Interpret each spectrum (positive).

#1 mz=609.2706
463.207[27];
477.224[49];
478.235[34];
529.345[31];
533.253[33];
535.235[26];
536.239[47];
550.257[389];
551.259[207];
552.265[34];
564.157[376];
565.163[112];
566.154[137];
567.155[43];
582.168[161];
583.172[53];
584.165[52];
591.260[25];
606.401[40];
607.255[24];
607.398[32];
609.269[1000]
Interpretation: Tentative composition C32H42NaO10+. Retention 423 s.

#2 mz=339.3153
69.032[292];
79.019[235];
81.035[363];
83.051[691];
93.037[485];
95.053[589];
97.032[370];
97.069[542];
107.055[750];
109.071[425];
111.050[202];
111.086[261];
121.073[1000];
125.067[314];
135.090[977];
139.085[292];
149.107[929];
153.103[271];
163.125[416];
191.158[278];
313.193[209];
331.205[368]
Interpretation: Fragments with one fitting formula: 81.035 C5H5O+. Formula: undetermined. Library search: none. Retention 426 s.

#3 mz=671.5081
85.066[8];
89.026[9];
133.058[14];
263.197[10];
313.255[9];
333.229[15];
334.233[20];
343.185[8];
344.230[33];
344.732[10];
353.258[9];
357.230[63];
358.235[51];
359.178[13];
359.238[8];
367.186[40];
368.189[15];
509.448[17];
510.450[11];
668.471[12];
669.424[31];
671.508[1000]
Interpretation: Tentative composition C36H72NaO9+. This ion alone may not settle the call. Retention 397 s.

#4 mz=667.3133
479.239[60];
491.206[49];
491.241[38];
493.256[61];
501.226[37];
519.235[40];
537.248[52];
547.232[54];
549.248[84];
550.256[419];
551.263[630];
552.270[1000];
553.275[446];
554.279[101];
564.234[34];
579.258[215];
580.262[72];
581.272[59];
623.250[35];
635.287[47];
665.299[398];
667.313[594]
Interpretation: Likely formula C38H42N4O7 ([M+H]+, ion C38H43N4O7+). Estimated probability 0.80. Retention 441 s.
Annotated peaks: m/z 667.313 C38H43N4O7+ precursor | m/z 635.287 C37H39N4O6+ | m/z 581.272 C34H37N4O5+ | m/z 579.258 C34H35N4O5+ | m/z 551.263 C33H35N4O4+ | m/z 549.248 C33H33N4O4+ | m/z 547.232 C33H31N4O4+ | m/z 537.248 C32H33N4O4+

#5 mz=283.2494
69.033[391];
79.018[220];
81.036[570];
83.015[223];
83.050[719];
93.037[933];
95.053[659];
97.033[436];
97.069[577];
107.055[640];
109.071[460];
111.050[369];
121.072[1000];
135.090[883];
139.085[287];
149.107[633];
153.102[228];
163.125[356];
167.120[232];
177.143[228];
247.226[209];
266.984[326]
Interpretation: Losses from the precursor: 2 H2O to 247.226. Fragments with one fitting formula: 79.018 C5H3O+. Formula: undetermined. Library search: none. Retention 435 s.

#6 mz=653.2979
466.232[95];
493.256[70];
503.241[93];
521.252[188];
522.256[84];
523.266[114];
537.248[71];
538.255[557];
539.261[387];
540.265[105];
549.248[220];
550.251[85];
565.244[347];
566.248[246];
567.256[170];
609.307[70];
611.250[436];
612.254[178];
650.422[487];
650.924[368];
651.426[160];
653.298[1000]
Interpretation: Likely formula C37H40N4O7 ([M+H]+, ion C37H41N4O7+). Estimated probability 0.82. Retention 425 s.
Annotated peaks: m/z 653.298 C37H41N4O7+ precursor | m/z 611.250 C34H35N4O7+ | m/z 609.307 C36H41N4O5+ | m/z 567.256 C33H35N4O5+ | m/z 566.248 C35H36NO6+ | m/z 565.244 C33H33N4O5+ | m/z 549.248 C33H33N4O4+ | m/z 537.248 C32H33N4O4+ | m/z 466.232 C26H32N3O5+

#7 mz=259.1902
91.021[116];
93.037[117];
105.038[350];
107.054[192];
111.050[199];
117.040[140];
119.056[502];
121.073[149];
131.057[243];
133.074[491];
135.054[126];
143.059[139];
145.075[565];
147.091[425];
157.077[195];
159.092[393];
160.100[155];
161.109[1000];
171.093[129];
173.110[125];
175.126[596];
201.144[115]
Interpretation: Fragments with one fitting formula: 147.091 C9H11N2+. Formula: undetermined. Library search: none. Retention 383 s.

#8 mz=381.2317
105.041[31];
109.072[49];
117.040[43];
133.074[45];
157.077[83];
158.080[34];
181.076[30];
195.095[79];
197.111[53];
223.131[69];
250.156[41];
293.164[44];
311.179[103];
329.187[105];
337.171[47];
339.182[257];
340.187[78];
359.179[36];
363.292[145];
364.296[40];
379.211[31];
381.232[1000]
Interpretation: Losses from the precursor: C3H6 to 339.182. Formula: undetermined. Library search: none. Retention 394 s.

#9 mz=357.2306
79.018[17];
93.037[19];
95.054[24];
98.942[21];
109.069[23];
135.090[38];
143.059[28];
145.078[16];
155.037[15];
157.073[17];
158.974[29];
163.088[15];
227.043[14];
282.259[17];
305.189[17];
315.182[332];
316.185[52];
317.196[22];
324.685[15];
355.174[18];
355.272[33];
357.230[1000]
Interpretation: Likely Rolofylline, CCCn1c(=O)c2nc(C34CC5CC(CC3C5)C4)[nH]c2n(CCC)c1=O (C20H28N4O2, [M+H]+). Estimated probability 0.84. Retention 398 s.
Chance of each structure for C20H28N4O2 [M+H]+: 0.84 Rolofylline, CCCn1c(=O)c2nc(C34CC5CC(CC3C5)C4)[nH]c2n(CCC)c1=O | 0.16 not listed
Annotated peaks: m/z 357.230 C20H29N4O2+ precursor | m/z 317.196 C17H25N4O2+ | m/z 315.182 C17H23N4O2+ | m/z 163.088 C9H11N2O+ | m/z 157.073 C5H9N4O2+ | m/z 143.059 C9H7N2+ | m/z 79.018 C5H3O+

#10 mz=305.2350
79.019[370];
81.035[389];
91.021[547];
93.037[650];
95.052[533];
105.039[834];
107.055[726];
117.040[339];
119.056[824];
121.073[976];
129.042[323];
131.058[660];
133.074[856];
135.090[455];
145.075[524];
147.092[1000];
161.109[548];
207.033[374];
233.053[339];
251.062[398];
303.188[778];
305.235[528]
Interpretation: Formula: undetermined. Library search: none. Retention 402 s.

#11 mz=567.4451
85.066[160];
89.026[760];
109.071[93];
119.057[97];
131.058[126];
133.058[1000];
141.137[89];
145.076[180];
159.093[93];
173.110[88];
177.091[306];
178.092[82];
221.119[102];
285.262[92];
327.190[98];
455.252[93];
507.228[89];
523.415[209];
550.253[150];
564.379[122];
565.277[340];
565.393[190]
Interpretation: Fragments with one fitting formula: 141.137 C8H17N2+. Formula: undetermined. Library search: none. Retention 404 s.

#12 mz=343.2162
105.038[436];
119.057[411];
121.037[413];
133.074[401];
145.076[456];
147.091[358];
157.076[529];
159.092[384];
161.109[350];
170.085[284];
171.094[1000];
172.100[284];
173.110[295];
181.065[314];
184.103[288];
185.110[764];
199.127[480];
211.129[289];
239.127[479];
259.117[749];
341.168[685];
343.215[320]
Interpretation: Fragments with one fitting formula: 145.076 C9H9N2+. Formula: undetermined. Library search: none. Retention 376 s.

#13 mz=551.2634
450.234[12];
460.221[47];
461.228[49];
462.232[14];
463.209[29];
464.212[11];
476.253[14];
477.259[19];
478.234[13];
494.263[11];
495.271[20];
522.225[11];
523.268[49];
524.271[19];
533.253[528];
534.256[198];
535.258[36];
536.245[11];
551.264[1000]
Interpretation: Ranked ion formulas (unconfirmed): C27H39N2O10+ (88% of fragment height). Top candidate: [M+H]+ of C27H38N2O10. Assuming C27H39N2O10+: peaks explained: 533.253 C27H37N2O9+, 523.268 C26H39N2O9+, 463.209 C23H31N2O8+, 461.228 C24H33N2O7+. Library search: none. Retention 399 s.

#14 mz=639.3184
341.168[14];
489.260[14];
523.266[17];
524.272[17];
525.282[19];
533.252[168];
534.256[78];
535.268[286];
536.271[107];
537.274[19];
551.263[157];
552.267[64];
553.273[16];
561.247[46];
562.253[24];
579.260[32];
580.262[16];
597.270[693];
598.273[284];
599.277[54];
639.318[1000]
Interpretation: Ranked ion formulas (unconfirmed): C34H48NaO10+ (95% of fragment height). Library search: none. Retention 375 s.

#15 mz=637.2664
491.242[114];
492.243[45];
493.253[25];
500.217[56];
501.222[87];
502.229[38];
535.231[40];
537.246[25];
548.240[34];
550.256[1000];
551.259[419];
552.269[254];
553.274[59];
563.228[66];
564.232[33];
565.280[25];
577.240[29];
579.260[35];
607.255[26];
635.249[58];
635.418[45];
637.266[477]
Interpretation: Ranked ion formulas (unconfirmed): C28H46O14P+ (96% of fragment height). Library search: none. Retention 421 s.

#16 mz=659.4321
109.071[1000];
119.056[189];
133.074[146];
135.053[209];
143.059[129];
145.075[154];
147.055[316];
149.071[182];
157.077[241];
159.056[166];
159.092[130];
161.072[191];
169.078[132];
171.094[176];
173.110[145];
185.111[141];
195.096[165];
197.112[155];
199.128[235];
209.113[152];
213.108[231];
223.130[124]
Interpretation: Tentative composition C42H59O6+. This ion alone may not settle the call. Much of the strong signal is not assigned to this ion. Retention 407 s.

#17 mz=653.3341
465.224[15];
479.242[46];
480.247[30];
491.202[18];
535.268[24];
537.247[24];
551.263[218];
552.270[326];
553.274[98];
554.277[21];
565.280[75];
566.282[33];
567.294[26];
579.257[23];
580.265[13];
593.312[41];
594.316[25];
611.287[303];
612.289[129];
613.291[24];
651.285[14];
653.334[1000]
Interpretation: Ranked ion formulas (unconfirmed): C35H50NaO10+ (91% of fragment height). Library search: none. Retention 419 s.

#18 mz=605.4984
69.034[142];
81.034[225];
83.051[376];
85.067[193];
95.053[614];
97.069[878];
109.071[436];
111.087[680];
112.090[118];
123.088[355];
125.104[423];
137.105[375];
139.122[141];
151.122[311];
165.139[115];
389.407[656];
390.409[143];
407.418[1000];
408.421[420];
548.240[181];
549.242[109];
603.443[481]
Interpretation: Fragments with one fitting formula: 165.139 C10H17N2+. Formula: undetermined. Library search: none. Retention 418 s.

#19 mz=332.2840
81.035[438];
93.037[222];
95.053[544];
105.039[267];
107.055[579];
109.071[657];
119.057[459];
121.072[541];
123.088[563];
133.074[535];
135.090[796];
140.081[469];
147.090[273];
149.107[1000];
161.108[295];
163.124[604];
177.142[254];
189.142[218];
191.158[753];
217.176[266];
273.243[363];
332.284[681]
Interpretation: Formula: undetermined. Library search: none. Retention 382 s.

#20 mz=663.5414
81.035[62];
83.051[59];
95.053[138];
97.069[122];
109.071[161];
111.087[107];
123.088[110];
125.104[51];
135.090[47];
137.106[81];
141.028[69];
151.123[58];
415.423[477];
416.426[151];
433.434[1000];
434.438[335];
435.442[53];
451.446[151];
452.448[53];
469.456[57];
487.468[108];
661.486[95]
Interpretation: Fragments with one fitting formula: 151.123 C9H15N2+, 141.028 C5H5N2O3+. Formula: undetermined. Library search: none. Retention 421 s.

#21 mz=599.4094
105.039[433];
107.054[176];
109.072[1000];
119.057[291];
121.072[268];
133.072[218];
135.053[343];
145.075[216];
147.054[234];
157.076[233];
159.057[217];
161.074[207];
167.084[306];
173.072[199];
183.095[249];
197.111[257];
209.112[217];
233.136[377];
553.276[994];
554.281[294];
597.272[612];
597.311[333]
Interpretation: Fragments with one fitting formula: 157.076 C10H9N2+. Formula: undetermined. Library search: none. Retention 368 s.

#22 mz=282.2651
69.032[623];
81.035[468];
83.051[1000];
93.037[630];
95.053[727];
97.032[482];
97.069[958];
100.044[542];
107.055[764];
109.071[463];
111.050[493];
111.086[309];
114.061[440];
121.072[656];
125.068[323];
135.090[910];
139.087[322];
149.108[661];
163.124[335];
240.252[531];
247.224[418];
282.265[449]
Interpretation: Losses from the precursor: H2O + NH3 to 247.224, C2H2O to 240.252. Formula: undetermined. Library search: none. Retention 398 s.

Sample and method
Organism: Rivulariaceae (cyanobacteria)
Instrument: maXis
This injection: method: C18 reversed phase LC-MS/MS, maXis Q-TOF, ESI
Title: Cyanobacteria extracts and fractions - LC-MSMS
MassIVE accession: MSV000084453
